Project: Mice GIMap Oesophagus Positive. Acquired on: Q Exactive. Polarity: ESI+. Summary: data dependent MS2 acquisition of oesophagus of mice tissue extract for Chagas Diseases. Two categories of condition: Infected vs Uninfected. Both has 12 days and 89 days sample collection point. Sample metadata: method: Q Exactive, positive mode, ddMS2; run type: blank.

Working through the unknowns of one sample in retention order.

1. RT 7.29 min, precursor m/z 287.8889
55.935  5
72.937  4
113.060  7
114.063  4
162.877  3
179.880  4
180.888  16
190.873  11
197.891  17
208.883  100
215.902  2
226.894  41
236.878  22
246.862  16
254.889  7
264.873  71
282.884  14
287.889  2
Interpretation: Reads as inorganic or metal-containing ion.

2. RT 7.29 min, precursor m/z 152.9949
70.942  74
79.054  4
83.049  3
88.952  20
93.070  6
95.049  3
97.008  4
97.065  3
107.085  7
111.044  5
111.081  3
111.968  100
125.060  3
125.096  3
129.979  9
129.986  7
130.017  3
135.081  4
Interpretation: No formula scored well. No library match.

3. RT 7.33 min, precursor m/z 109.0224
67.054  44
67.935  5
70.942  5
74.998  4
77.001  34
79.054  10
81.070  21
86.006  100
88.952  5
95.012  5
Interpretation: No formula scored well. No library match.

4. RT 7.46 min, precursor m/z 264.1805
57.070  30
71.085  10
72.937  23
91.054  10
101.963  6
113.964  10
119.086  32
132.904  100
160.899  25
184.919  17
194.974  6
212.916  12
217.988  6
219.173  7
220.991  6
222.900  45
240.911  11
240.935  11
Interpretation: No formula scored well. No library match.

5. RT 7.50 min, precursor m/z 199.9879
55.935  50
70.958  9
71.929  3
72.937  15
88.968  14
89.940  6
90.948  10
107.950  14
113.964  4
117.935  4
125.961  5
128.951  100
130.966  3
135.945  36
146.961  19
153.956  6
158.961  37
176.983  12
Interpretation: Reads as inorganic or metal-containing ion.

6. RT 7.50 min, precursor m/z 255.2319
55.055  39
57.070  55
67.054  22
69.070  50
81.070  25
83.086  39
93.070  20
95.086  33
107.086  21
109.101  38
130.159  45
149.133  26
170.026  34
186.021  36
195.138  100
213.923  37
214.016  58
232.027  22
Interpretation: Composition C16H31O2+; not identified further.
